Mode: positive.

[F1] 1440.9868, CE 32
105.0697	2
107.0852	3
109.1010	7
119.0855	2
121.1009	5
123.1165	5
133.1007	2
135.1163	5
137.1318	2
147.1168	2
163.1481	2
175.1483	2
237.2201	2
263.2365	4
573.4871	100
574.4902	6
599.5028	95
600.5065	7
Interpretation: Ion formula probably C79H144NO17P2+. Some main peaks are unassigned, so the spectrum may be mixed. Eluted at 570 s.

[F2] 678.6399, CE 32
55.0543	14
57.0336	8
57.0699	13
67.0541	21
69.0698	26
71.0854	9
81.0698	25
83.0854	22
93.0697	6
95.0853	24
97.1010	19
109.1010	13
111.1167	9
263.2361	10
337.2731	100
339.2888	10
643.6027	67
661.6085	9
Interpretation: Ion C43H84NO4+, likely [M+NH4]+ of C43H80O4; structure open. Class: Glycerolipids. Eluted at 571 s.
Peak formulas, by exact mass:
55.0543 = C4H7+
57.0336 = C3H5O+
57.0699 = C4H9+
67.0541 = C5H7+
69.0698 = C5H9+
71.0854 = C5H11+
81.0698 = C6H9+
83.0854 = C6H11+
93.0697 = C7H9+
95.0853 = C7H11+
97.1010 = C7H13+
109.1010 = C8H13+
111.1167 = C8H15+
263.2361 = C18H31O+
337.2731 = C21H37O3+
339.2888 = C21H39O3+
643.6027 = C43H79O3+ (H2O + NH3 lost)
661.6085 = C43H81O4+ (NH3 lost)

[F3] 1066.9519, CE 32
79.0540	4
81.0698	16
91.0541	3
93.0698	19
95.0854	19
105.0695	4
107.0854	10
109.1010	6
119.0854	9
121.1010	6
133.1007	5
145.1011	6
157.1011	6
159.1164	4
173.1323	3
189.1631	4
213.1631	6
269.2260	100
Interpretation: [2M+NH4]+ of C36H60O2; a weak lead is VAE 16:0, CCCCCCCCCCCCCCCC(=O)OCC=C(C)C=CC=C(C)C=CC1=C(C)CCCC1(C)C or something close to it. Another ion of the same compound would help confirm this. Eluted at 572 s.
Peak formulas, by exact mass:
81.0698 = C6H9+
93.0698 = C7H9+
95.0854 = C7H11+
105.0695 = C8H9+
107.0854 = C8H11+
109.1010 = C8H13+
119.0854 = C9H11+
133.1007 = C10H13+
145.1011 = C11H13+
157.1011 = C12H13+
189.1631 = C14H21+
213.1631 = C16H21+
269.2260 = C20H29+

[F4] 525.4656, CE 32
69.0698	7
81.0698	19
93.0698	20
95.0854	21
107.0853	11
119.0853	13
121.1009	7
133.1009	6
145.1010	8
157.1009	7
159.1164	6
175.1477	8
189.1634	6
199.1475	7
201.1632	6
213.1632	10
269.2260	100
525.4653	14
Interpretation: [M+H]+ of C36H60O2; a weak lead is VAE 16:0, CCCCCCCCCCCCCCCC(=O)OCC=C(C)C=CC=C(C)C=CC1=C(C)CCCC1(C)C or something close to it. Eluted at 572 s.
Possible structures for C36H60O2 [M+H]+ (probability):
VAE 16:0, CCCCCCCCCCCCCCCC(=O)OCC=C(C)C=CC=C(C)C=CC1=C(C)CCCC1(C)C, p=60%
C=CC(C)=CC=CC(C)=CC=C1C(C)CC(OC(=O)CCCCCCCCCCCCCCC)CC1(C)C (in silico), p=5%
CC=C(C)C=CC=C(C)C=CC1=C(C)CCC(OC(=O)CCCCCCCCCCCCCCC)C1(C)C, p=3%
not listed, p=32%
Peak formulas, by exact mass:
69.0698 = C5H9+
81.0698 = C6H9+
93.0698 = C7H9+
95.0854 = C7H11+
107.0853 = C8H11+
119.0853 = C9H11+
133.1009 = C10H13+
145.1010 = C11H13+
157.1009 = C12H13+
159.1164 = C12H15+
175.1477 = C13H19+
189.1634 = C14H21+
199.1475 = C15H19+
201.1632 = C15H21+
213.1632 = C16H21+
269.2260 = C20H29+
525.4653 = C36H61O2+ (precursor)

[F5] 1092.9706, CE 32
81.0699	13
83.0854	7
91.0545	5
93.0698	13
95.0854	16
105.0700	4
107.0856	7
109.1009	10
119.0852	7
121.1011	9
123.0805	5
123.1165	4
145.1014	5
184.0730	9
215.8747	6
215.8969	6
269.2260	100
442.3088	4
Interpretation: Fragments with one fitting formula: 145.1014 C11H13+, 119.0852 C9H11+, 109.1009 C8H13+, 107.0856 C8H11+, 95.0854 C7H11+, 93.0698 C7H9+, 91.0545 C7H7+, 83.0854 C6H11+, 81.0699 C6H9+. No confident formula. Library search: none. Eluted at 574 s.

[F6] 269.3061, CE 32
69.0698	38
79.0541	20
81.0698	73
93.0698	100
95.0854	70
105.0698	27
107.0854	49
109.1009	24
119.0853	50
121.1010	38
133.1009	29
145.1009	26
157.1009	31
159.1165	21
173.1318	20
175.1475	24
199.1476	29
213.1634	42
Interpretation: Fragments with one fitting formula: 69.0698 C5H9+. No confident formula. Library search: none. The spectrum may be mixed. Eluted at 574 s.

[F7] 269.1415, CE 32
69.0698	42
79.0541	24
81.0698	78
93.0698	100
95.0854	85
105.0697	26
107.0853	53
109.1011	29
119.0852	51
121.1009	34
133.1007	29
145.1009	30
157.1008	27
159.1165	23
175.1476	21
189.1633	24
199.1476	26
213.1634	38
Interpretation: Fragments with one fitting formula: 159.1165 C12H15+, 145.1009 C11H13+, 133.1007 C10H13+, 119.0852 C9H11+, 109.1011 C8H13+, 107.0853 C8H11+, 105.0697 C8H9+, 95.0854 C7H11+, 93.0698 C7H9+, 81.0698 C6H9+, 79.0541 C6H7+, 69.0698 C5H9+. No confident formula. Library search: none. The spectrum may be mixed. Eluted at 574 s.

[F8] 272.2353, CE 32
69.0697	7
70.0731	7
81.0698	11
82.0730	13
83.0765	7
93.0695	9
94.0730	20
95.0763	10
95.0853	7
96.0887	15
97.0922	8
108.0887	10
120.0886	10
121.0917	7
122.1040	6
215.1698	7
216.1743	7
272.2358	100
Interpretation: Fragments with one fitting formula: 95.0853 C7H11+, 93.0695 C7H9+, 81.0698 C6H9+, 69.0697 C5H9+. No confident formula. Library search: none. Eluted at 574 s.

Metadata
Organism or sample type: Mus musculus
Mass spectrometer: Thermo Q Exactive HF hybrid Orbitrap
This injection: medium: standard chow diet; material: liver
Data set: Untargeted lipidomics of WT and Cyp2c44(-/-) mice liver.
